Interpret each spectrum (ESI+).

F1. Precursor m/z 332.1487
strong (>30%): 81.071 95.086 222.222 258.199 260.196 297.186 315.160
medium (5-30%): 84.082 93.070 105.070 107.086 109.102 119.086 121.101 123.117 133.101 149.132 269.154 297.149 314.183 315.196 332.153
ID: Fragments with one fitting formula: 123.117 C9H15+, 119.086 C9H11+, 109.102 C8H13+, 107.086 C8H11+, 105.070 C8H9+, 95.086 C7H11+, 93.070 C7H9+, 81.071 C6H9+. Elutes at 9.1 min.

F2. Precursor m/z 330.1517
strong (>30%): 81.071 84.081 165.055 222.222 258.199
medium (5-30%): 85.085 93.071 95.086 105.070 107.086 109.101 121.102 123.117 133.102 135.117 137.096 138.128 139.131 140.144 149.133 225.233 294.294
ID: Fragments with one fitting formula: 149.133 C11H17+, 140.144 C9H18N+, 138.128 C9H16N+, 137.096 C9H13O+, 135.117 C10H15+, 123.117 C9H15+, 109.101 C8H13+, 107.086 C8H11+, 105.070 C8H9+, 95.086 C7H11+, 93.071 C7H9+, 84.081 C5H10N+. Possible markers: 84.081 (lysine or pipecolate immonium). Elutes at 9.1 min.

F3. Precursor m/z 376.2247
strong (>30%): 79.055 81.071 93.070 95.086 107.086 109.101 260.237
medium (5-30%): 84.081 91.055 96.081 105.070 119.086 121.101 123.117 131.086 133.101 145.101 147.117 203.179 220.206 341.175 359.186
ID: Tentative composition C18H35NO5P+. Estimated probability 0.75. Elutes at 9.2 min.
Annotated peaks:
  m/z 220.206 C15H26N+
  m/z 203.179 C15H23+
  m/z 147.117 C11H15+
  m/z 145.101 C11H13+
  m/z 131.086 C10H11+
  m/z 123.117 C9H15+
  m/z 119.086 C9H11+
  m/z 109.101 C8H13+
  m/z 107.086 C8H11+
  m/z 105.070 C8H9+
  m/z 96.081 C6H10N+
  m/z 95.086 C7H11+
  m/z 93.070 C7H9+
  m/z 91.055 C7H7+
  m/z 84.081 C5H10N+
  m/z 81.071 C6H9+
  m/z 79.055 C6H7+

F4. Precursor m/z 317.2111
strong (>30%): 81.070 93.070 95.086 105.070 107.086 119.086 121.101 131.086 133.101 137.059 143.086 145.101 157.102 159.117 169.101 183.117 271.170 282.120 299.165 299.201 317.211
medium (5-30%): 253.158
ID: Ion formula C20H29O3+; adduct and structure open. Estimated probability 1.00. Elutes at 9.3 min.
Annotated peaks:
  m/z 317.211 C20H29O3+ precursor
  m/z 299.201 C20H27O2+
  m/z 271.170 C18H23O2+
  m/z 183.117 C14H15+
  m/z 169.101 C13H13+
  m/z 159.117 C12H15+
  m/z 157.102 C12H13+
  m/z 145.101 C11H13+
  m/z 143.086 C11H11+
  m/z 137.059 C8H9O2+
  m/z 131.086 C10H11+
  m/z 119.086 C9H11+
  m/z 107.086 C8H11+
  m/z 105.070 C8H9+
  m/z 95.086 C7H11+
  m/z 93.070 C7H9+
  m/z 81.070 C6H9+

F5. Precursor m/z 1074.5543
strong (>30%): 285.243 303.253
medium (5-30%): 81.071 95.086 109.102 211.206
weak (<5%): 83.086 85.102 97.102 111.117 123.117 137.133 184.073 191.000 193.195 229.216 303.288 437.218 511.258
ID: Likely the lipid SQMG 14:0 (C23H44O11S, [2M+NH4]+). This ion alone may not settle the call. Estimated probability 0.72. Elutes at 9.7 min.
Annotated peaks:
  m/z 303.253 C17H35O4+
  m/z 285.243 C17H33O3+
  m/z 229.216 C14H29O2+
  m/z 211.206 C14H27O+
  m/z 111.117 C8H15+
  m/z 109.102 C8H13+
  m/z 97.102 C7H13+
  m/z 95.086 C7H11+
  m/z 81.071 C6H9+

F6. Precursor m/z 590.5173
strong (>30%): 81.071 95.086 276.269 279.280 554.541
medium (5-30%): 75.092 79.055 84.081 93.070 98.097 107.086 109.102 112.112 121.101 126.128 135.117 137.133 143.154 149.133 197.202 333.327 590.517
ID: Fragments with one fitting formula: 149.133 C11H17+, 143.154 C8H19N2+, 137.133 C10H17+, 135.117 C10H15+, 126.128 C8H16N+, 112.112 C7H14N+, 109.102 C8H13+, 107.086 C8H11+, 98.097 C6H12N+, 95.086 C7H11+, 93.070 C7H9+, 84.081 C5H10N+, 81.071 C6H9+, 79.055 C6H7+, 75.092 C3H11N2+. Possible markers: 84.081 (lysine or pipecolate immonium). Elutes at 9.7 min.

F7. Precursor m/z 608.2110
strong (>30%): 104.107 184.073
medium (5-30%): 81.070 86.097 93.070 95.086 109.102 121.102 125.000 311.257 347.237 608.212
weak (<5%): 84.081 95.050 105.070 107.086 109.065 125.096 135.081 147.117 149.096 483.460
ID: Fragments with one fitting formula: 109.102 C8H13+, 104.107 C5H14NO+, 95.086 C7H11+, 93.070 C7H9+, 86.097 C5H12N+, 81.070 C6H9+. Possible markers: 104.107 (choline). Elutes at 10.0 min.

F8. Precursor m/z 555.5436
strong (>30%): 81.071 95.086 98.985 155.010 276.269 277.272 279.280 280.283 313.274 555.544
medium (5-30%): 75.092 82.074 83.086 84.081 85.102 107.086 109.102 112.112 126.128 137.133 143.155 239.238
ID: Fragments with one fitting formula: 143.155 C8H19N2+, 137.133 C10H17+, 126.128 C8H16N+, 112.112 C7H14N+, 109.102 C8H13+, 107.086 C8H11+, 95.086 C7H11+, 85.102 C6H13+, 84.081 C5H10N+, 83.086 C6H11+, 81.071 C6H9+. Elutes at 10.2 min.

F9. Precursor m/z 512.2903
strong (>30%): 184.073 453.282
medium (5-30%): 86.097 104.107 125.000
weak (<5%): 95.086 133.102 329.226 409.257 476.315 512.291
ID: Fragments with one fitting formula: 104.107 C5H14NO+, 86.097 C5H12N+. Elutes at 10.3 min.

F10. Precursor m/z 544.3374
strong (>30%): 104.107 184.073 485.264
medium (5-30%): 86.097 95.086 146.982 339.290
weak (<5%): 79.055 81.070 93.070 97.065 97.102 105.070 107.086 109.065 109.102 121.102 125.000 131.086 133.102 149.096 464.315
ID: Ion C26H52NNaO7P+, likely [M+Na]+ of C26H52NO7P; structure open. Likely class: Glycerophospholipids. Estimated probability 0.78. Elutes at 10.4 min.
Annotated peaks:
  m/z 485.264 C23H43NaO7P+
  m/z 339.290 C21H39O3+
  m/z 146.982 C2H5NaO4P+
  m/z 107.086 C8H11+
  m/z 104.107 C5H14NO+
  m/z 95.086 C7H11+
  m/z 86.097 C5H12N+
  m/z 81.070 C6H9+

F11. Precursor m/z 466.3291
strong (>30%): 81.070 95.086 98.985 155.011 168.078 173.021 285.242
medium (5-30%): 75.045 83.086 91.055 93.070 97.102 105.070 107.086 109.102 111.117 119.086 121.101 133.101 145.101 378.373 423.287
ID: Ion C23H49NO6P+, likely [M+H]+ of C23H48NO6P; structure open. This scan alone may not settle the call. Estimated probability 0.92. Elutes at 10.4 min.
Annotated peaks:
  m/z 173.021 C3H10O6P+
  m/z 168.078 C5H15NO3P+
  m/z 155.011 C3H8O5P+
  m/z 145.101 C11H13+
  m/z 119.086 C9H11+
  m/z 111.117 C8H15+
  m/z 109.102 C8H13+
  m/z 107.086 C8H11+
  m/z 105.070 C8H9+
  m/z 98.985 H4O4P+
  m/z 97.102 C7H13+
  m/z 95.086 C7H11+
  m/z 93.070 C7H9+
  m/z 91.055 C7H7+
  m/z 83.086 C6H11+
  m/z 81.070 C6H9+
  m/z 75.045 C3H7O2+

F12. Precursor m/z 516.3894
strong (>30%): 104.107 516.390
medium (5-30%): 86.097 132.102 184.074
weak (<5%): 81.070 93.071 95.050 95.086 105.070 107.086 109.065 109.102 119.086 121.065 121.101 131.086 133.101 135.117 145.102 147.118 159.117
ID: Tentatively LDGCC 18:1, CCCCCCCCC=CCCCCCCCC(=O)OCC(O)COC(OCC[N+](C)(C)C)C(=O)[O-] or a related isomer (C28H53NO7, [M+H]+). This scan alone may not settle the call. Estimated probability 0.59. Elutes at 10.5 min.
Chance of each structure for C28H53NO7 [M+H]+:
  LDGCC 18:1, CCCCCCCCC=CCCCCCCCC(=O)OCC(O)COC(OCC[N+](C)(C)C)C(=O)[O-] (59%)
  not listed (41%)
Annotated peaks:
  m/z 516.390 C28H54NO7+ precursor
  m/z 132.102 C6H14NO2+
  m/z 104.107 C5H14NO+
  m/z 95.086 C7H11+
  m/z 86.097 C5H12N+

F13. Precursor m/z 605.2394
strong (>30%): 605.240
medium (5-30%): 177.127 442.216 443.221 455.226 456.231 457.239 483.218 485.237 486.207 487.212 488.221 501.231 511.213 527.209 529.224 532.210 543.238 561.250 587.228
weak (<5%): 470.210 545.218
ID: Ion C35H33N4O6+, likely [M+H]+ of C35H32N4O6; structure open. Likely class: Tetrapyrroles and derivatives. Estimated probability 0.95. Elutes at 10.9 min.
Annotated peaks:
  m/z 605.240 C35H33N4O6+ precursor
  m/z 529.224 C33H29N4O3+
  m/z 527.209 C33H27N4O3+
  m/z 501.231 C32H29N4O2+
  m/z 486.207 C33H28NO3+
  m/z 485.237 C34H31NO2+•
  m/z 470.210 C28H28N3O4+
  m/z 443.221 C27H29N3O3+•
  m/z 177.127 C12H17O+

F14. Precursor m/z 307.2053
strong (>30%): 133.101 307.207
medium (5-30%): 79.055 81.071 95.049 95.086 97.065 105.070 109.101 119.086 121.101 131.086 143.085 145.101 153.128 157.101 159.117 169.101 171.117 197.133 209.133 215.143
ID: Tentative composition C22H27O+. Estimated probability 0.81. Elutes at 11.0 min.
Annotated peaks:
  m/z 307.207 C22H27O+ precursor
  m/z 215.143 C15H19O+
  m/z 209.133 C16H17+
  m/z 197.133 C15H17+
  m/z 171.117 C13H15+
  m/z 169.101 C13H13+
  m/z 159.117 C12H15+
  m/z 157.101 C12H13+
  m/z 153.128 C10H17O+
  m/z 145.101 C11H13+
  m/z 143.085 C11H11+
  m/z 131.086 C10H11+
  m/z 119.086 C9H11+
  m/z 109.101 C8H13+
  m/z 105.070 C8H9+
  m/z 97.065 C6H9O+
  m/z 95.086 C7H11+
  m/z 95.049 C6H7O+
  m/z 81.071 C6H9+
  m/z 79.055 C6H7+

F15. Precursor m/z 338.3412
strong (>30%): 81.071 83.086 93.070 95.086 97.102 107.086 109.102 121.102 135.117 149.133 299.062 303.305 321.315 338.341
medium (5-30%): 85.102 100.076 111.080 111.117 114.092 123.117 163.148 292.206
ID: Ion C22H44NO+, likely [M+H]+ of C22H43NO; structure open. Likely class: Fatty Acyls. Estimated probability 0.96. Elutes at 11.1 min.
Annotated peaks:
  m/z 338.341 C22H44NO+ precursor
  m/z 321.315 C22H41O+
  m/z 303.305 C22H39+
  m/z 163.148 C12H19+
  m/z 149.133 C11H17+
  m/z 135.117 C10H15+
  m/z 123.117 C9H15+
  m/z 114.092 C6H12NO+
  m/z 111.117 C8H15+
  m/z 111.080 C7H11O+
  m/z 109.102 C8H13+
  m/z 107.086 C8H11+
  m/z 100.076 C5H10NO+
  m/z 97.102 C7H13+
  m/z 95.086 C7H11+
  m/z 93.070 C7H9+
  m/z 85.102 C6H13+
  m/z 83.086 C6H11+
  m/z 81.071 C6H9+

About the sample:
Source given for the study: environmental samples
MS platform: Q Exactive
Preparation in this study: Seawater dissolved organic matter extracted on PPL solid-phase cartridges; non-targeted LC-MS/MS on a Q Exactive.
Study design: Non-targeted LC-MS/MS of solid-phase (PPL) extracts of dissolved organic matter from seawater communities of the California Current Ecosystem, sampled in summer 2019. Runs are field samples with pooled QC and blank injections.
Extract: PPL solid-phase extraction
Setting: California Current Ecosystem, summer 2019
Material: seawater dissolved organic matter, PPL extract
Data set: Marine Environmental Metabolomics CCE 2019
